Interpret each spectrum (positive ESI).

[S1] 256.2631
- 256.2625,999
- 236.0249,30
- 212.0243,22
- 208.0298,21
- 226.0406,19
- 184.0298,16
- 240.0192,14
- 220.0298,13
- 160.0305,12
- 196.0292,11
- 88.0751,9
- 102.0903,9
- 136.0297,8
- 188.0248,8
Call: Composition C16H34NO+; not identified further. This scan alone may not settle the call. Retention 629 s.

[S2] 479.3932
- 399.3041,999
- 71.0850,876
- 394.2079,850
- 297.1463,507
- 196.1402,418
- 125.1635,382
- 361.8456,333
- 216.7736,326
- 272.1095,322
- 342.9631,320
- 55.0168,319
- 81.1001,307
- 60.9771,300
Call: Composition C26H55O7+; not identified further. This scan alone may not settle the call. Retention 635 s.

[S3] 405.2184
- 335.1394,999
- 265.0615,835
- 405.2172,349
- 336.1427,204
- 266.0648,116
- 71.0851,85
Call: Main product ions: 335.1394 C18H24O4P+, 265.0615 C13H14O4P+, 71.0851 C5H11+. Likely formula C23H33O4P ([M+H]+, ion C23H34O4P+). Class: Organic phosphoric acids and derivatives. Retention 637 s.
Ranked candidates for C23H33O4P [M+H]+: CCC(C)(C)c1ccc(OP(=O)(OC)Oc2ccc(C(C)(C)CC)cc2)cc1 (in silico): 0.17; not listed: 0.83

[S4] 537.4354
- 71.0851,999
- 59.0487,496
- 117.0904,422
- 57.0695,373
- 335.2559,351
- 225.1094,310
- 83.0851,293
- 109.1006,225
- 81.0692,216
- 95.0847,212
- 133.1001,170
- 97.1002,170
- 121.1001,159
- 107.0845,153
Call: Likely formula C29H60O8 ([M+H]+, ion C29H61O8+). Class: Organooxygen compounds. This scan alone may not settle the call. Retention 648 s.
Ranked candidates for C29H60O8 [M+H]+: CCCCCCCCOCC(C)OCC(C)OCC(C)OCC(C)OCC(C)OCC(C)OCC(C)O (in silico): 0.10; not listed: 0.90

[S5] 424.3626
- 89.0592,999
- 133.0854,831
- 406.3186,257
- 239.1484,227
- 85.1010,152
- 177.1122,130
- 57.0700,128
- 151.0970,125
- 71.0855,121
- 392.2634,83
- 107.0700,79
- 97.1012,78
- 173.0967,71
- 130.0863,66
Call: Fragment formulas: 239.1484 C10H23O6+, 107.0700 C4H11O3+, 97.1012 C7H13+, 85.1010 C6H13+, 71.0855 C5H11+, 57.0700 C4H9+. Tentatively Laureth-5, CCCCCCCCCCCCOCCOCCOCCOCCOCCO or a related isomer (C22H46O6, [M+NH4]+). Class: Organooxygen compounds. Retention 650 s.
Ranked candidates for C22H46O6 [M+NH4]+: Laureth-5, CCCCCCCCCCCCOCCOCCOCCOCCOCCO: 0.56; CCCCCC(C)CCCCCOCCOCCOCCOCCOCCO: 0.07; CCCCCCCCC(C)CCOCCOCCOCCOCCOCCO: 0.06; CCCCCCC(C)CCCCOCCOCCOCCOCCOCCO: 0.03; not listed: 0.28

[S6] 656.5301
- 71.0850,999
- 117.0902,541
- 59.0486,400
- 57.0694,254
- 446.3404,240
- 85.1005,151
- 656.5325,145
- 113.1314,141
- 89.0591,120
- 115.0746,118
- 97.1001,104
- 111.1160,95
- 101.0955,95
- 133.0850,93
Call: Main product ions: 117.0902 C6H13O2+, 71.0850 C5H11+, 59.0486 C3H7O+, 57.0694 C4H9+. Likely formula C34H70O10 ([M+NH4]+, ion C34H74NO10+). Retention 655 s.

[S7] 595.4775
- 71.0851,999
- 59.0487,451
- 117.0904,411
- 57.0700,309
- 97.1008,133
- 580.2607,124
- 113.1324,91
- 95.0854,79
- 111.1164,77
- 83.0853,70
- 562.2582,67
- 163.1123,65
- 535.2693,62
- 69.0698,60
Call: Likely formula C32H66O9 ([M+H]+, ion C32H67O9+). Class: Organooxygen compounds. Retention 657 s.
Ranked candidates for C32H66O9 [M+H]+: CCCCCCCCOCC(C)OCC(C)OCC(C)OCC(C)OCC(C)OCC(C)OCC(C)OCC(C)O (in silico): 0.10; not listed: 0.90

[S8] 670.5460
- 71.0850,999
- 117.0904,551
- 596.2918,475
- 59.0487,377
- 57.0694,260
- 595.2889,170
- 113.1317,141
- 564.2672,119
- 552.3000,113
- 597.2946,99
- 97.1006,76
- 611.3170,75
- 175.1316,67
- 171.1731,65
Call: Likely formula C35H72O10 ([M+NH4]+, ion C35H76NO10+). Class: Organooxygen compounds. Retention 666 s.
Ranked candidates for C35H72O10 [M+NH4]+: CCCCCCCCOCC(C)OCC(C)OCC(C)OCC(C)OCC(C)OCC(C)OCC(C)OCC(C)OCC(C)O (in silico): 0.11; not listed: 0.89

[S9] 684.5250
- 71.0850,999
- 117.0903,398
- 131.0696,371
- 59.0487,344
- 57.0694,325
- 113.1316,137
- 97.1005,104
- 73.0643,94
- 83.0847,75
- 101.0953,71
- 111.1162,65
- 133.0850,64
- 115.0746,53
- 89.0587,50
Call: Best ion formula, uncertain: C35H74NO11+. Another ion of the same compound would help confirm this. Retention 667 s.

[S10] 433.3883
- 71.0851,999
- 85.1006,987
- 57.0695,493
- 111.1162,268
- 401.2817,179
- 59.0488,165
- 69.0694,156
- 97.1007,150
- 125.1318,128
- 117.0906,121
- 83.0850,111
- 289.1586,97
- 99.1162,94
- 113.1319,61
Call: Main product ions: 111.1162 C8H15+, 85.1006 C6H13+, 71.0851 C5H11+, 57.0695 C4H9+. Likely formula C25H52O5 ([M+H]+, ion C25H53O5+). Class: Organooxygen compounds. Retention 667 s.
Ranked candidates for C25H52O5 [M+H]+: CCCCCCCCCCCCCOCC(C)OCC(C)OCC(C)OCC(C)O (in silico): 0.16; not listed: 0.84

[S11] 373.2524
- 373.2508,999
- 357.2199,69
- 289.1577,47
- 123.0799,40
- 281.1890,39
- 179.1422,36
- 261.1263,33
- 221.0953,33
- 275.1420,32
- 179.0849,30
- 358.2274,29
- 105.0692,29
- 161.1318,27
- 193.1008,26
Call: Composition C27H33O+; not identified further. This scan alone may not settle the call. Retention 669 s.

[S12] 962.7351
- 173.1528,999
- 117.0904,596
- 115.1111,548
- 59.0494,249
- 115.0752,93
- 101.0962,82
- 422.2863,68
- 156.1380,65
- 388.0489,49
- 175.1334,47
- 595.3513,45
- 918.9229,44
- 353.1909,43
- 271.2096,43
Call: By mass alone: 173.1528 C10H21O2+, 117.0904 C6H13O2+, 115.1111 C7H15O+. No confident formula. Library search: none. Retention 669 s.

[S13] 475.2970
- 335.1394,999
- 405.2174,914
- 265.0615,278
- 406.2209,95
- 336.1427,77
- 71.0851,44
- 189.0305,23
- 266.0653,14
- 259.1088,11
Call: Best ion formula, uncertain: C28H44O4P+. Class: Organic phosphoric acids and derivatives. Retention 675 s.

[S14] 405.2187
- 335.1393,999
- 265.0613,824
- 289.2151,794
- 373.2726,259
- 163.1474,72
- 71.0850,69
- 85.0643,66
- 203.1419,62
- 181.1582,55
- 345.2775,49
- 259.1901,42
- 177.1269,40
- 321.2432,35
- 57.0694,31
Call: Ranked ion formulas (unconfirmed): C23H34O4P+ 0.76; C24H34ClO3+ 0.12. Top candidate: [M+H]+ of C23H33O4P. If C23H34O4P+: fragment formulas: 335.1393 C18H24O4P+, 265.0613 C13H14O4P+, 163.1474 C12H19+, 71.0850 C5H11+. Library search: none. Retention 676 s.

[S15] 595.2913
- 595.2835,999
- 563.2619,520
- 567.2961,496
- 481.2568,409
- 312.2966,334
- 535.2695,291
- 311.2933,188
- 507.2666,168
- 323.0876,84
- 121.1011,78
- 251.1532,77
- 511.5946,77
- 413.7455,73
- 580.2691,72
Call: Neutral losses: C2H4O2 to 535.2695. By mass alone: 121.1011 C9H13+. No confident formula. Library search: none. Retention 681 s.

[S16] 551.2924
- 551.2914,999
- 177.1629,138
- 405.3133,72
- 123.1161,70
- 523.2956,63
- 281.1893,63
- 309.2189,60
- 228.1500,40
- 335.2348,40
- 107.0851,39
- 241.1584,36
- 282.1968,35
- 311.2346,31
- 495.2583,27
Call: Neutral losses: CO to 523.2956. By mass alone: 123.1161 C9H15+, 107.0851 C8H11+. No confident formula. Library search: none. Retention 683 s.

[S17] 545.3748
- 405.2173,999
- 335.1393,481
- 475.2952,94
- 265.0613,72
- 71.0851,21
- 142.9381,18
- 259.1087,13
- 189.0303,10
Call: Likely formula C33H53O4P ([M+H]+, ion C33H54O4P+). Retention 734 s.
Ranked candidates for C33H53O4P [M+H]+: CCC(C)(C)c1ccc(OP(=O)(OC)Oc2ccc(C(C)(C)CC)cc2C(C)(C)CC)c(C(C)(C)CC)c1 (in silico): 0.17; not listed: 0.83

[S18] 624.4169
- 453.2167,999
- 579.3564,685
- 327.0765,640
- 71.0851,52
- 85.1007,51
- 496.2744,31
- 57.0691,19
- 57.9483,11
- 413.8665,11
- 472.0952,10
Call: Neutral losses: C2H7N to 579.3564. Best ion formula, uncertain: C38H59NO4P+. Another ion of the same compound would help confirm this. Retention 762 s.

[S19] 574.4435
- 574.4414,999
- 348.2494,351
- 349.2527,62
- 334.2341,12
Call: Tentatively CCCCC=CCCCCCCCC(=O)OC(CCCCCCCC)CCCCCCCC(=O)NCC(=O)O or a related isomer (C33H61NO5, [M+Na]+). Class: Carboxylic acids and derivatives. Retention 768 s.
Ranked candidates for C33H61NO5 [M+Na]+: CCCCC=CCCCCCCCC(=O)OC(CCCCCCCC)CCCCCCCC(=O)NCC(=O)O: 0.20; CC(C)CCCCCCC=CCCC(=O)OC(CCCCCCCCCCCC(C)C)CC(=O)NCC(=O)O (in silico): 0.08; not listed: 0.72

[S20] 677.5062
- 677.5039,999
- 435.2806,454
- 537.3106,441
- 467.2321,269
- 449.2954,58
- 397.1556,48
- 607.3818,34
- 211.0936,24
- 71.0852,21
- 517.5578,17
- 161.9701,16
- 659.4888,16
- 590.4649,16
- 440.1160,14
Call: Composition C37H70N2NaO7+; not identified further. This scan alone may not settle the call. Retention 776 s.

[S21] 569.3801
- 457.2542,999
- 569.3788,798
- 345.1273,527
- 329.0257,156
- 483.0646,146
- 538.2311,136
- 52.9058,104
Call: Likely Tris(2-ethylhexyl)trimellitate, CCCCC(CC)COC(=O)c1ccc(C(=O)OCC(CC)CCCC)c(C(=O)OCC(CC)CCCC)c1 or a close isomer (C33H54O6, [M+Na]+). Retention 796 s.

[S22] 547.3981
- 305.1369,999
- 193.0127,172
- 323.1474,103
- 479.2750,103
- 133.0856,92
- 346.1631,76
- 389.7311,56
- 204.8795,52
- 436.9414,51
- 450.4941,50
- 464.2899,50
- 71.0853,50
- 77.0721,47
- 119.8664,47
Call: Likely formula C33H54O6 ([M+H]+, ion C33H55O6+). This scan alone may not settle the call. Retention 796 s.
Ranked candidates for C33H54O6 [M+H]+: Tris(2-ethylhexyl)trimellitate, CCCCC(CC)COC(=O)c1ccc(C(=O)OCC(CC)CCCC)c(C(=O)OCC(CC)CCCC)c1: 0.30; trioctyl benzene-1,2,4-tricarboxylate, CCCCCCCCOC(=O)c1ccc(C(=O)OCCCCCCCC)c(C(=O)OCCCCCCCC)c1: 0.14; tris(6-methylheptyl) benzene-1,2,4-tricarboxylate, CC(C)CCCCCOC(=O)c1ccc(C(=O)OCCCCCC(C)C)c(C(=O)OCCCCCC(C)C)c1: 0.13; not listed: 0.43

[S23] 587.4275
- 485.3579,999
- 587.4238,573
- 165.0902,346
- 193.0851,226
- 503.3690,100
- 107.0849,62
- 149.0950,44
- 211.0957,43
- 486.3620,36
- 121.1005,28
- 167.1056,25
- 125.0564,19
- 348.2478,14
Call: Likely formula C34H60O6 ([M+Na]+, ion C34H60NaO6+). Retention 799 s.

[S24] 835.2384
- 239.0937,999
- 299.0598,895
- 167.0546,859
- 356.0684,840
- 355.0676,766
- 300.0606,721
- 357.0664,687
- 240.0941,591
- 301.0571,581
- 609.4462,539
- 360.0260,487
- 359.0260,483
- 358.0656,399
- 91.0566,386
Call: No confident formula. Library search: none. Retention 821 s.

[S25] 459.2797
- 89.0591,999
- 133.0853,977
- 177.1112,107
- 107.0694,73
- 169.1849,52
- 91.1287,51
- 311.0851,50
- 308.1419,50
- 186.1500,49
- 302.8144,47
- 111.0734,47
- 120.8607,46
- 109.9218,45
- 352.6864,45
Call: Assigned ions: 177.1112 C8H17O4+, 133.0853 C6H13O3+, 107.0694 C4H11O3+, 89.0591 C4H9O2+. Likely decaethylene glycol, OCCOCCOCCOCCOCCOCCOCCOCCOCCOCCO or a close isomer (C20H42O11, [M+H]+). Class: Organooxygen compounds. Retention 895 s.
Ranked candidates for C20H42O11 [M+H]+: decaethylene glycol, OCCOCCOCCOCCOCCOCCOCCOCCOCCOCCO: 0.44; not listed: 0.56

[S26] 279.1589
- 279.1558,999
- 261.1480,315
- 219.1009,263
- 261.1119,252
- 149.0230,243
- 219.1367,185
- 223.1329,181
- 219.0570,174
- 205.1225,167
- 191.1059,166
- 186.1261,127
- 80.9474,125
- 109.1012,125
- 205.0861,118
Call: Neutral losses: H2O to 261.1480, C2H4O2 to 219.1367. Fragments: 261.1480 C16H21O3+, 219.1367 C14H19O2+, 219.1009 C13H15O3+, 191.1059 C12H15O2+, 149.0230 C8H5O3+, 109.1012 C8H13+. Composition C16H23O4+; not identified further. Retention 899 s.

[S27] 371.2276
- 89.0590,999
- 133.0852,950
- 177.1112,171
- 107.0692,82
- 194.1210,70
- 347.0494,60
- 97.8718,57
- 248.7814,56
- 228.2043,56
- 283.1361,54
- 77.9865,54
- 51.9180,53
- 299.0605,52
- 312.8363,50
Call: Tentatively Octaethylene glycol, OCCOCCOCCOCCOCCOCCOCCOCCO (C16H34O9, [M+H]+). This scan alone may not settle the call. Retention 904 s.
Ranked candidates for C16H34O9 [M+H]+: Octaethylene glycol, OCCOCCOCCOCCOCCOCCOCCOCCO: 0.57; not listed: 0.43

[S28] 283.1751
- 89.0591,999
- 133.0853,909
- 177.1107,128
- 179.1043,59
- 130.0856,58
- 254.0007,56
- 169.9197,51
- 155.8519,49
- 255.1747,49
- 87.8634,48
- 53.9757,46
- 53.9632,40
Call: By mass alone: 133.0853 C6H13O3+, 130.0856 C6H12NO2+, 89.0591 C4H9O2+. Often a marker: 133.0853 (polyethylene glycol unit), 89.0591 (polyethylene glycol unit); isomers are possible. Ranked ion formulas (unconfirmed): C12H27O7+ 0.50. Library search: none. Retention 924 s.

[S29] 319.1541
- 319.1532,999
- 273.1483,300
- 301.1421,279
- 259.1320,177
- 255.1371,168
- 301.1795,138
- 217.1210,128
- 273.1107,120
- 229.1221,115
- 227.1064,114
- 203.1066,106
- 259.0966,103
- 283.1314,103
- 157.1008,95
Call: Neutral losses: H2O to 301.1421, CH2O2 to 273.1483, C2H4O2 to 259.1320, CH2O2 + H2O to 255.1371. Likely formula C18H22O5 ([M+H]+, ion C18H23O5+). Retention 950 s.
Ranked candidates for C18H22O5 [M+H]+: CCc1oc(=O)cc2c1CC1OC(=O)C3(C)CCC(O)C2(C)C13: 0.16; Eurycolactone D, CC1CC(=O)C2(C)C1=CC(=O)C1(C)C3C(=O)OC(C3C)C(O)C21: 0.06; not listed: 0.78

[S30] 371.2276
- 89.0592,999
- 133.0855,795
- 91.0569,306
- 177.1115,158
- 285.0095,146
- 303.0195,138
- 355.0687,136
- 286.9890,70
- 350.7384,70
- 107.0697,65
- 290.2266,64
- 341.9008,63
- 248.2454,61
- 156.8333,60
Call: Best ion formula, uncertain: C16H35O9+. This scan alone may not settle the call. Retention 959 s.

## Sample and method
Source given for the study: environmental samples
Mass spectrometer: LTQ Orbitrap Elite
Sample metadata: site: Border Field; latitude and longitude as deposited: 32.54 N, 117.13 W; extract: PPL solid-phase extraction; setting: surf zone; material: seawater or river water; method: LC-MS/MS positive mode, LTQ Orbitrap Elite
Study: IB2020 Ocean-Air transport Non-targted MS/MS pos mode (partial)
